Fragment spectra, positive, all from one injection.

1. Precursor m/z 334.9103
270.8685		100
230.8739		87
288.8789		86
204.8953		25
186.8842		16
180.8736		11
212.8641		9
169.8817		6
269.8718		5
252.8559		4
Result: Likely inorganic or metal-containing ion. Estimated probability 0.80. RT = 358 s

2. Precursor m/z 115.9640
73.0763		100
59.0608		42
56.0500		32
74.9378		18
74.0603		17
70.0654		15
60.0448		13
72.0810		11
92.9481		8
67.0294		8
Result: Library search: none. No formula scored well. RT = 353 s

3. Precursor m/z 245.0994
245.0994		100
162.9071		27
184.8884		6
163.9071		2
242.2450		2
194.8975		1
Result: Ion formula probably C9H18NaO6+. Another ion of the same compound would help confirm this. RT = 344 s

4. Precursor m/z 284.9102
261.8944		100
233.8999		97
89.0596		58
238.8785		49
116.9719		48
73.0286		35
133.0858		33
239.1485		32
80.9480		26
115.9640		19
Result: Likely inorganic or metal-containing ion. Estimated probability 0.80. RT = 352 s

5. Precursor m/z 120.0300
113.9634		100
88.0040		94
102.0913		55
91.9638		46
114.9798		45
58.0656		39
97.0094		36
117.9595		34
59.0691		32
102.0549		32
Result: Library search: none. No formula scored well. Losses from the precursor: CH4O to 88.0040. RT = 353 s

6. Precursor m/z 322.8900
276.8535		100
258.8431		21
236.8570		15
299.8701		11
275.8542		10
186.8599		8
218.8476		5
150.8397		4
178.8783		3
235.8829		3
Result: Likely inorganic or metal-containing ion. Estimated probability 0.80. RT = 358 s

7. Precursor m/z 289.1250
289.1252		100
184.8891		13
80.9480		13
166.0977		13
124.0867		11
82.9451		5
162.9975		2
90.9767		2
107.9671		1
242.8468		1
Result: Composition C11H22NaO7+; not identified further. Another ion of the same compound would help confirm this. RT = 349 s

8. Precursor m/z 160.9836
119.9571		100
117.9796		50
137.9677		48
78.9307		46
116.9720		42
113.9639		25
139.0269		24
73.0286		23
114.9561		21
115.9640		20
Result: Likely inorganic or metal-containing ion. Estimated probability 0.80. RT = 357 s

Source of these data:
MS platform: Q Exactive
Study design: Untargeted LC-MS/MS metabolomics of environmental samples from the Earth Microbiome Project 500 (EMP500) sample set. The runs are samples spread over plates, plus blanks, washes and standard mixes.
Run type: blank
Method: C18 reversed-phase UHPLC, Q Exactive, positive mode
Dataset: EMP 500 Metabolomics
